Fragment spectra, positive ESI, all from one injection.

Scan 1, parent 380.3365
89.0607	18
133.0854	20
151.0977	4
177.1111	6
195.1223	100	C8H19O5+ (loss of C12H27N)
319.1952	4
320.1973	15
338.2087	3
363.3103	70	C20H43O5+ (loss of NH3)
380.3368	31	C20H46NO5+ (precursor)
What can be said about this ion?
[M+NH4]+ of C20H42O5; probably 3,6,9,12-Tetraoxatetracosan-1-ol, CCCCCCCCCCCCOCCOCCOCCOCCO or a near isomer. Class: Organooxygen compounds. (p = 0.79). Retention time: 113 s.
Chance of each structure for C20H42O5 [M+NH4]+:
- 0.79 3,6,9,12-Tetraoxatetracosan-1-ol, CCCCCCCCCCCCOCCOCCOCCOCCO
- 0.04 2-[2-[2-[2-(3-methylundecoxy)ethoxy]ethoxy]ethoxy]ethanol, CCCCCCCCC(C)CCOCCOCCOCCOCCO
- 0.17 not listed

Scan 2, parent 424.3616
89.0606	16
133.0859	24
177.1118	7
195.1227	3
239.1489	100	C10H23O6+ (loss of C12H27N)
407.3367	44	C22H47O6+ (loss of NH3)
424.3629	67	C22H50NO6+ (precursor)
Which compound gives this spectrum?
[M+NH4]+ of C22H46O6; probably Laureth-5, CCCCCCCCCCCCOCCOCCOCCOCCOCCO or a near isomer. Class: Organooxygen compounds. (p = 0.78). Retention time: 108 s.
Chance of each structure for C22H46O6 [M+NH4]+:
- 0.78 Laureth-5, CCCCCCCCCCCCOCCOCCOCCOCCOCCO
- 0.04 CCCCCCCCCCC(C)OCCOCCOCCOCCOCCO
- 0.18 not listed

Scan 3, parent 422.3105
55.0560	4
67.0558	7
95.0870	4
97.1026	5
109.1003	13	C8H13+
125.0979	9
153.1270	7	C10H17O+
155.1062	21	C9H15O2+
169.1265	6
171.1039	9
215.1263	6	C11H19O4+
229.1418	100	C12H21O4+ (loss of C9H23NO3)
243.1580	36
245.1343	17
257.1737	20
259.1572	9
271.1843	5
271.1938	10
299.1795	4
299.2313	7
303.2194	8
319.1943	7
321.1929	8	C15H29O7+ (loss of C6H15N)
362.2499	13
369.3221	8
371.2749	14
371.2894	12
422.3088	66	C21H44NO7+ (precursor)
Identity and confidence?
Best ion formula, uncertain: C21H44NO7+. Another ion of the same compound would help confirm this. (p = 0.56). Retention time: 119 s.

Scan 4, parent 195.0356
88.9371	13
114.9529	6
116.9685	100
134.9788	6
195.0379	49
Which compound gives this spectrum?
Reads as inorganic or metal-containing ion. (p = 0.80). Retention time: 118 s.

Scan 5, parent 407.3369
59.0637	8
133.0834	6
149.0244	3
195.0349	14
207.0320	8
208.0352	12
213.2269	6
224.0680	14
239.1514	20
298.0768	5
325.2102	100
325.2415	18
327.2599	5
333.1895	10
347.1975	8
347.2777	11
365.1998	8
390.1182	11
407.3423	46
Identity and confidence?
Composition C22H47O6+; not identified further. A better scan would help confirm this. Much of the strong signal is not assigned to this ion. Retention time: 113 s.

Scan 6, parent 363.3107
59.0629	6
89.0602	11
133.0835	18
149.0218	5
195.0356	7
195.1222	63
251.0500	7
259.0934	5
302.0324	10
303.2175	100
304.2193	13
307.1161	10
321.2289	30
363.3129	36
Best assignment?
Best ion formula, uncertain: C20H43O5+. A better scan would help confirm this. Retention time: 113 s.

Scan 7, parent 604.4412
89.0599	2
121.0640	1
133.0856	3
165.0906	1	C10H13O2+
177.1134	2
184.0727	2
221.1375	1
261.2220	3	C18H29O+
305.2467	6	C20H33O2+
349.2735	1
447.2594	4	C22H39O9+ (loss of C10H23N)
460.2503	3
507.4373	2
519.3246	9
528.3474	1
546.3549	18
587.4152	26	C32H59O9+ (loss of NH3)
604.4416	100	C32H62NO9+ (precursor)
What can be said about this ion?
Best ion formula, uncertain: C32H62NO9+. (p = 0.59). Retention time: 107 s.
Chance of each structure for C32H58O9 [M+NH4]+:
- 0.17 CCCCCCCCCCc1ccc(OCCOCCOCCOCCOCCOCCOCCOCCO)cc1 (in silico)
- 0.83 not listed

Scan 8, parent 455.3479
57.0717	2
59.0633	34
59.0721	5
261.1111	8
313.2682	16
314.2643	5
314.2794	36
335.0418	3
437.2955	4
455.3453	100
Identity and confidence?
Best ion formula, uncertain: C25H47N2O5+. Another ion of the same compound would help confirm this. Retention time: 100 s.

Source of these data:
Organism or sample type: Homo sapiens
Material: fasted plasma
Clinical group: bipolar disorder (type I)
Method: positive mode QTOF
Title: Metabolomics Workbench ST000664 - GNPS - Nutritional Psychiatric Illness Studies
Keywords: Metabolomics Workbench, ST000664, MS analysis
